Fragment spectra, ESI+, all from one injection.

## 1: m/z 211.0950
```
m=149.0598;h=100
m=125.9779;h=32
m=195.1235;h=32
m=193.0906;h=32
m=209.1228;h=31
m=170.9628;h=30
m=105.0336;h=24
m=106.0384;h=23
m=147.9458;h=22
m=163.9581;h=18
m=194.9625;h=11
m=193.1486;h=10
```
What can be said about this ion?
Tentative composition C11H15O4+. This scan alone may not settle the call. Some main peaks are unassigned, so the spectrum may be mixed. tR 1.3 min.

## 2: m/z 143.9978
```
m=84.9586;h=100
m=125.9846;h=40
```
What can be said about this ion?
Reads as inorganic or metal-containing ion. tR 5.3 min.

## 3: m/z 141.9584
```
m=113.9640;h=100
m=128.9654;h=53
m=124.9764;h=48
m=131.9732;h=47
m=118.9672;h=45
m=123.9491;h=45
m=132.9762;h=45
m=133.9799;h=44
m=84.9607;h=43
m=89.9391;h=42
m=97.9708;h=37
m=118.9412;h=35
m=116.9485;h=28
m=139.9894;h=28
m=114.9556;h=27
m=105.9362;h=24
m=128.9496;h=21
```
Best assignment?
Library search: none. No confident formula. Mass differences fit CO to 113.9640, 2 H2O to 105.9362. tR 10.0 min.

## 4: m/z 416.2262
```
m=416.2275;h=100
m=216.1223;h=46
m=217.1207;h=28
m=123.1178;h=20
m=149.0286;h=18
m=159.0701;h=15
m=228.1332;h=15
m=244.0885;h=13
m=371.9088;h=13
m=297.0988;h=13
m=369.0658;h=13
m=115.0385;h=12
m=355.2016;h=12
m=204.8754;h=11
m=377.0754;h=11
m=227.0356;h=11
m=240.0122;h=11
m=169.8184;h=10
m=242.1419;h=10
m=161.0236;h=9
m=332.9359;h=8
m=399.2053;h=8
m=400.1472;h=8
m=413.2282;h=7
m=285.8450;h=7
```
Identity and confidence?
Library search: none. No confident formula. tR 2.6 min.

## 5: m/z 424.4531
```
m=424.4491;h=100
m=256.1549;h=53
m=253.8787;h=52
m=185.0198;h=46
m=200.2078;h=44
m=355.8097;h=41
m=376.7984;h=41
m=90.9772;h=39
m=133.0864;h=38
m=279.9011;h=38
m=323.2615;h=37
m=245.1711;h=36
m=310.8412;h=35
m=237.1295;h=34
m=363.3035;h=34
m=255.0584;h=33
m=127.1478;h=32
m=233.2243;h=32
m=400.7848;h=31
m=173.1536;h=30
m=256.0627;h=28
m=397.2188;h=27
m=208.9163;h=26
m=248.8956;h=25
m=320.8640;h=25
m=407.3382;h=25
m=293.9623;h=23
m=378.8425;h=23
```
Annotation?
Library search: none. No confident formula. tR 8.9 min.

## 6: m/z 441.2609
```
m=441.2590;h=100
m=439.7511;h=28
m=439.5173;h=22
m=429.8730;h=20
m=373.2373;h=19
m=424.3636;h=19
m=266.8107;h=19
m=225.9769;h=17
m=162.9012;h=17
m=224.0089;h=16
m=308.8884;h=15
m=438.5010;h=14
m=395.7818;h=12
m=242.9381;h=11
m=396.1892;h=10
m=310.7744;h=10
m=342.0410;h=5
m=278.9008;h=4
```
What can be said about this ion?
Tentative composition C22H42KO6+. Another ion of the same compound would help confirm this. tR 7.7 min.

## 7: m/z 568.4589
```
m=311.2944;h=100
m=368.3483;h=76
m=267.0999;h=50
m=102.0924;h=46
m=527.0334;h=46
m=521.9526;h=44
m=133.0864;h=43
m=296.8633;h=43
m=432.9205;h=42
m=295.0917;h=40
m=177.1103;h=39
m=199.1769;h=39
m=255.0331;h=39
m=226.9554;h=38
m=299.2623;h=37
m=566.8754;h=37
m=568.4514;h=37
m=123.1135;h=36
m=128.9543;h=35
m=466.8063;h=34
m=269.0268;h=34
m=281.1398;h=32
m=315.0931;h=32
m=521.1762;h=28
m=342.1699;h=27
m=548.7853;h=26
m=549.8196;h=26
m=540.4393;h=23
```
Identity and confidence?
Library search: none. No confident formula. tR 7.5 min.

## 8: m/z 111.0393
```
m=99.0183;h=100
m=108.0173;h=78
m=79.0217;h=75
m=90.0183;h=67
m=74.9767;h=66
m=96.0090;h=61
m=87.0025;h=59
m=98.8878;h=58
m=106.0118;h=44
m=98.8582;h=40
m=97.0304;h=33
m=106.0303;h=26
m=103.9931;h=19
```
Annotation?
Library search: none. No confident formula. tR 2.1 min.

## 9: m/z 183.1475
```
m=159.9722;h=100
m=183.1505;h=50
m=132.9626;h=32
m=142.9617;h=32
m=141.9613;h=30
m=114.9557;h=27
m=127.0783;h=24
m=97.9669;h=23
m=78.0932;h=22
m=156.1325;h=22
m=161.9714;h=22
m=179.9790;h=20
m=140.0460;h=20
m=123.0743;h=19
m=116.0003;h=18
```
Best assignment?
Tentative composition C10H19N2O+. The call may need more than this one scan. Some main peaks are unassigned, so the spectrum may be mixed. tR 6.8 min.

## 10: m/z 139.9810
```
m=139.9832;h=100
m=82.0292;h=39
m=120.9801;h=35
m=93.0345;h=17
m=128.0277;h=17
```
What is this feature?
Reads as inorganic or metal-containing ion. This scan alone may not settle the call. tR 1.3 min.

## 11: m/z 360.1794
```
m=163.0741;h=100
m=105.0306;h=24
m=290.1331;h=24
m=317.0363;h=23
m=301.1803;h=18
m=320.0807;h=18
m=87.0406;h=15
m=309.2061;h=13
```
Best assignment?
Tentative composition C20H26NO5+. tR 2.2 min.

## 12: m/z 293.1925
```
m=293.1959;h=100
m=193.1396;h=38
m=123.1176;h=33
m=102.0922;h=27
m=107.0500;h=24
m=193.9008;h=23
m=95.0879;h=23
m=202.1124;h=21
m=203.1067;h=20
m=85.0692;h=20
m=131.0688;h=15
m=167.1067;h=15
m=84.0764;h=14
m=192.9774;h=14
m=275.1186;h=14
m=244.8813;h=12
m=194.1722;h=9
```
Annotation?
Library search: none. No confident formula. tR 2.3 min.

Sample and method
Source given for the study: Homo sapiens
Instrument: maXis
Preparation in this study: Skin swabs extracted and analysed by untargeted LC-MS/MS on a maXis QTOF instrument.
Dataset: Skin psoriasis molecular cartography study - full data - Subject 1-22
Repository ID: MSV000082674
